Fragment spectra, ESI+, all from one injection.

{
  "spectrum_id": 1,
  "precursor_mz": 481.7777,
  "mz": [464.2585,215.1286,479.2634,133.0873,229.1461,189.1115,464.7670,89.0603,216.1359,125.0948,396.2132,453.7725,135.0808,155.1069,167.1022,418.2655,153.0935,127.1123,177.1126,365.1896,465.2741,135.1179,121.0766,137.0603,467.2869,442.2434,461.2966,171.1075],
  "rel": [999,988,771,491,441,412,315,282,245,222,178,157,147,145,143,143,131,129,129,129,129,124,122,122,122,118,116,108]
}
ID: By mass alone: 155.1069 C9H15O2+, 137.0603 C8H9O2+, 135.0808 C9H11O+, 127.1123 C8H15O+, 121.0766 C7H9N2+, 89.0603 C4H9O2+. Commonly read as 89.0603 (polyethylene glycol unit), though other structures fit. Formula: undetermined. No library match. Eluted at 3.8 min.

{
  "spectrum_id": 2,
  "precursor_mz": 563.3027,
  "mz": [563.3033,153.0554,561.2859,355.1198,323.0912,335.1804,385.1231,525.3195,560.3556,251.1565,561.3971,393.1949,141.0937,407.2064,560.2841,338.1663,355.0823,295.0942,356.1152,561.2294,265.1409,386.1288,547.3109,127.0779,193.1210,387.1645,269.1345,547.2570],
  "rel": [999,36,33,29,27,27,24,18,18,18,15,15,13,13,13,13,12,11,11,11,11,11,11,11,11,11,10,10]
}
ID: Composition C25H48NaO12+; not identified further. This ion alone may not settle the call. Eluted at 3.7 min.

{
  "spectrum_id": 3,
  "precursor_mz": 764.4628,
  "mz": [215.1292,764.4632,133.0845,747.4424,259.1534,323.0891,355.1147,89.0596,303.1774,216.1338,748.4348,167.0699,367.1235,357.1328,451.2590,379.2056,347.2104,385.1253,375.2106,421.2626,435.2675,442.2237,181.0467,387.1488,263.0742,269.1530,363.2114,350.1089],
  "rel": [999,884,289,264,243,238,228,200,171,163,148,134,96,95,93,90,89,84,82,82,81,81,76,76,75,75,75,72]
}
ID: Best ion formula, uncertain: C34H70NO17+. A better scan would help confirm this. Eluted at 3.7 min.

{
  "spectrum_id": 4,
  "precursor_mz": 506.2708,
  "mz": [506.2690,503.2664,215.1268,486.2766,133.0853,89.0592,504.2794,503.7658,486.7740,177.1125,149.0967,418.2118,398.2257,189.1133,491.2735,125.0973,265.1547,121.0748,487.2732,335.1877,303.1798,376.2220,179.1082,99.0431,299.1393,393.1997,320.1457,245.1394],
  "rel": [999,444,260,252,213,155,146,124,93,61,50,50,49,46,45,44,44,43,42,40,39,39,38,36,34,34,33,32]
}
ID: By mass alone: 149.0967 C10H13O+, 89.0592 C4H9O2+. Commonly read as 89.0592 (polyethylene glycol unit), though other structures fit. Formula: undetermined. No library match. Eluted at 3.9 min.

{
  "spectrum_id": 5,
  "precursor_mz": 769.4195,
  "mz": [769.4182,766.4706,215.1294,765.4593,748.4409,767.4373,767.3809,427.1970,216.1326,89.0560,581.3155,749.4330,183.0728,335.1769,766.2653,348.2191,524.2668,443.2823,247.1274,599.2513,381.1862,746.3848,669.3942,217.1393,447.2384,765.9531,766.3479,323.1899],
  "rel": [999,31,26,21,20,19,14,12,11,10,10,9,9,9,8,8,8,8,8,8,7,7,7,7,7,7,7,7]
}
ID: Best ion formula, uncertain: C34H66NaO17+. This ion alone may not settle the call. Eluted at 3.7 min.

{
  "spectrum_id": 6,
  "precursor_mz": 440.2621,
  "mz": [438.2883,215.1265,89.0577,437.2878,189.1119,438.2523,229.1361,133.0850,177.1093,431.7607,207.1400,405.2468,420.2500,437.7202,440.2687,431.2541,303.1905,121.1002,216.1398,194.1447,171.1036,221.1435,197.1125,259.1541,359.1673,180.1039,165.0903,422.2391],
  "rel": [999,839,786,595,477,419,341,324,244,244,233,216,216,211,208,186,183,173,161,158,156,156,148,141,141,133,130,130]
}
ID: Formula: undetermined. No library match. Eluted at 3.8 min.

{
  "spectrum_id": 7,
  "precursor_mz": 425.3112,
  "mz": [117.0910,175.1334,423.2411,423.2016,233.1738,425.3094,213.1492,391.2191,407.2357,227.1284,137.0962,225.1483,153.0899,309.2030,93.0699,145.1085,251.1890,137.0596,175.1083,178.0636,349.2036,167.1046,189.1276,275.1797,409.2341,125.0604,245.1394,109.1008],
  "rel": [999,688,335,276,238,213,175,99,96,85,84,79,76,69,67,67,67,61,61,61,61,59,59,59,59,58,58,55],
  "annotation": ["C6H13O2+","C9H19O3+","","","C12H25O4+ (C9H20O4 lost)","C21H45O8+ (precursor)","C12H21O3+","","","C12H19O4+ (C9H26O4 lost)","C9H13O+","C13H21O3+","","","C7H9+","","","C8H9O2+","","","","","C13H17O+","","","C7H9O2+","","C8H13+"]
}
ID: [M+H]+ of C21H44O8, probably PPG (7), CC(O)COC(C)COC(C)COC(C)COC(C)COC(C)COC(C)CO. Likely class: Organooxygen compounds. Confidence 0.82. Eluted at 3.9 min.
Chance of each structure for C21H44O8 [M+H]+: PPG (7), CC(O)COC(C)COC(C)COC(C)COC(C)COC(C)COC(C)CO, p=0.82; something else, p=0.18

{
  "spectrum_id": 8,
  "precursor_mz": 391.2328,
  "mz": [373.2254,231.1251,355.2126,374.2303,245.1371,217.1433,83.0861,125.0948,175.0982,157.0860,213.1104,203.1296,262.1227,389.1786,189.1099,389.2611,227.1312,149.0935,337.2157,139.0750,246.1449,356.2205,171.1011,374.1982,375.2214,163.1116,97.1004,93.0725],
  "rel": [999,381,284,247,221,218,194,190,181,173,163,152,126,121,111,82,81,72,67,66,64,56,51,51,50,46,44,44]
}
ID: Best ion formula, uncertain: C19H35O8+. A better scan would help confirm this. Eluted at 3.8 min.

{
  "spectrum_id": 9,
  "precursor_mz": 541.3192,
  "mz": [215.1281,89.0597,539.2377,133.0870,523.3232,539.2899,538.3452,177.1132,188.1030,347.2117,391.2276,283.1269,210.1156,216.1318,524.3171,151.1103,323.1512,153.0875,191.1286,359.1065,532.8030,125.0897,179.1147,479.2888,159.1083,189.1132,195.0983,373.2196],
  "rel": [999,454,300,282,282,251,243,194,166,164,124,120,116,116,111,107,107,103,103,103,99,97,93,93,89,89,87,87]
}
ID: Best ion formula, uncertain: C25H49O12+. A better scan would help confirm this. Eluted at 3.7 min.

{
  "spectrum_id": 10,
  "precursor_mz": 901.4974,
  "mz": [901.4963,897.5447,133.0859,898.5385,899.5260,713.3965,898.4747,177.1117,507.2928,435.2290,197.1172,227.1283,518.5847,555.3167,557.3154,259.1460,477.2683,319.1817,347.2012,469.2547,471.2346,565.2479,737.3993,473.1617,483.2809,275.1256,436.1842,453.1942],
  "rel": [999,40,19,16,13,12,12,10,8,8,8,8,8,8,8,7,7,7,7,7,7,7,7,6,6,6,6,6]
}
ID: By mass alone: 133.0859 C6H13O3+. Commonly read as 133.0859 (polyethylene glycol unit), though other structures fit. Formula: undetermined. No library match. Eluted at 3.8 min.

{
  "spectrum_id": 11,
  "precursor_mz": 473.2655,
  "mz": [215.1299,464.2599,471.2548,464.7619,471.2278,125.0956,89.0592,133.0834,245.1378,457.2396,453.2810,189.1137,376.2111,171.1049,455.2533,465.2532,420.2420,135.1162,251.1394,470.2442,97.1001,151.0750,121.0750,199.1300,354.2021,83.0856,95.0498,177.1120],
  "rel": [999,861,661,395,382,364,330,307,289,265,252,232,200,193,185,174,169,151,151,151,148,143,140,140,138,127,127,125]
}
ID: By mass alone: 135.1162 C10H15+, 95.0498 C6H7O+, 89.0592 C4H9O2+, 83.0856 C6H11+. Commonly read as 89.0592 (polyethylene glycol unit), though other structures fit. Formula: undetermined. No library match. Eluted at 3.9 min.

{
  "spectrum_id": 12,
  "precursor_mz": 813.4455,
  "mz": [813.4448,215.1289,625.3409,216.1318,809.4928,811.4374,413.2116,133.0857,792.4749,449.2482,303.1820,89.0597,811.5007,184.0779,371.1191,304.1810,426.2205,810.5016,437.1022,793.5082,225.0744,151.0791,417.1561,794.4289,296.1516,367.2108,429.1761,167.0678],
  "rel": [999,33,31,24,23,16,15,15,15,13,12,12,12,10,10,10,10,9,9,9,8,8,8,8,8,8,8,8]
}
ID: By mass alone: 133.0857 C6H13O3+, 89.0597 C4H9O2+. Commonly read as 133.0857 (polyethylene glycol unit), 89.0597 (polyethylene glycol unit), though other structures fit. Formula: undetermined. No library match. Eluted at 3.7 min.

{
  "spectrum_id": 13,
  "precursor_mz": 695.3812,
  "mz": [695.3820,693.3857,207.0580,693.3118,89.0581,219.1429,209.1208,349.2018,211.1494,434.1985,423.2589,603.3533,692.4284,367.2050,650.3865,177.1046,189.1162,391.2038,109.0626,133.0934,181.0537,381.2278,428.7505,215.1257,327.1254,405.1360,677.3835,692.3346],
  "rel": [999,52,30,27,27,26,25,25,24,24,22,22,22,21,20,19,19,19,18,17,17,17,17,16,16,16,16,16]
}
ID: Best ion formula, uncertain: C31H60NaO15+. This ion alone may not settle the call. Eluted at 3.8 min.

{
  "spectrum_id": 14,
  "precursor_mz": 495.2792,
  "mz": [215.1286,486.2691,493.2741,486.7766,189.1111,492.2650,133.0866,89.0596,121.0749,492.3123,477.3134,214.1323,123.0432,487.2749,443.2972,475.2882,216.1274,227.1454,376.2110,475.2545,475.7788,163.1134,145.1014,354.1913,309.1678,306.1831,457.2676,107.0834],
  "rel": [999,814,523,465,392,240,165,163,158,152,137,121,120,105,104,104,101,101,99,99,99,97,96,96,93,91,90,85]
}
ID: Best ion formula, uncertain: C23H43O11+. A better scan would help confirm this. Much of the strong signal is not assigned to this ion. Eluted at 3.9 min.

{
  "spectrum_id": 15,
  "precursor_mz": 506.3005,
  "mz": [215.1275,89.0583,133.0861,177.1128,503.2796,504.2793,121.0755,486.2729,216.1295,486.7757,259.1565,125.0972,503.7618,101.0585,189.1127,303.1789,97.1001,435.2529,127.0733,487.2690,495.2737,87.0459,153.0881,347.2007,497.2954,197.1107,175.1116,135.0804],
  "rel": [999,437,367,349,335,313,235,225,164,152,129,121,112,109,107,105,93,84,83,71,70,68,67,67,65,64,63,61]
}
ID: By mass alone: 135.0804 C9H11O+, 133.0861 C6H13O3+, 121.0755 C7H9N2+. Commonly read as 133.0861 (polyethylene glycol unit), though other structures fit. Formula: undetermined. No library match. Eluted at 3.9 min.

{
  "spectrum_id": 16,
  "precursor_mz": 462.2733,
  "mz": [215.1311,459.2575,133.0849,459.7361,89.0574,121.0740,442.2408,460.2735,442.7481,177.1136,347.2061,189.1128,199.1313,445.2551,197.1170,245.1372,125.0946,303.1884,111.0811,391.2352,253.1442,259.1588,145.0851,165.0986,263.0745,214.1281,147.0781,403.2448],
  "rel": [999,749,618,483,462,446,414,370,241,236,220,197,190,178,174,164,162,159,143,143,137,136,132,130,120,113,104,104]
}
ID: By mass alone: 111.0811 C7H11O+. Formula: undetermined. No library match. Eluted at 3.8 min.

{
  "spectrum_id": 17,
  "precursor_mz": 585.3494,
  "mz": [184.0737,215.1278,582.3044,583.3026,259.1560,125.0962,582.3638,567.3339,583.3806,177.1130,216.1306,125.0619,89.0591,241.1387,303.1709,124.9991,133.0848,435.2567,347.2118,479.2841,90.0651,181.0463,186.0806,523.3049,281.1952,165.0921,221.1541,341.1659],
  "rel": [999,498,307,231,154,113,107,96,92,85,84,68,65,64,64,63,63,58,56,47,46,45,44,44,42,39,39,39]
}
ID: By mass alone: 125.0962 C8H13O+, 89.0591 C4H9O2+. Formula: undetermined. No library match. Eluted at 3.7 min.

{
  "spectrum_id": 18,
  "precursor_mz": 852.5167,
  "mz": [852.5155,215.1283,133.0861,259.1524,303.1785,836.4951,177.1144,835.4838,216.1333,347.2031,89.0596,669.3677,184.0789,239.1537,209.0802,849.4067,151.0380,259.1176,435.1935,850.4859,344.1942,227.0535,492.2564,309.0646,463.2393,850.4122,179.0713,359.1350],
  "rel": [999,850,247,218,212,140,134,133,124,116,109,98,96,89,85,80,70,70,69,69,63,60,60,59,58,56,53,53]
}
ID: By mass alone: 133.0861 C6H13O3+, 89.0596 C4H9O2+. Commonly read as 133.0861 (polyethylene glycol unit), though other structures fit. Formula: undetermined. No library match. Eluted at 3.8 min.

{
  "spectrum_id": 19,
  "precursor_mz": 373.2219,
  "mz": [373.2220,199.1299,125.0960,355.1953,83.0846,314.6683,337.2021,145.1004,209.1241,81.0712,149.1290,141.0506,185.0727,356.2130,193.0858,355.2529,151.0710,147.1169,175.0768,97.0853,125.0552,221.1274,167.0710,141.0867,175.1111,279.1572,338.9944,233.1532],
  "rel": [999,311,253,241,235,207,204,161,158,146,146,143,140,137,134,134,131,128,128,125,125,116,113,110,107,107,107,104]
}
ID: Best ion formula, uncertain: C19H33O7+. A better scan would help confirm this. Eluted at 3.8 min.
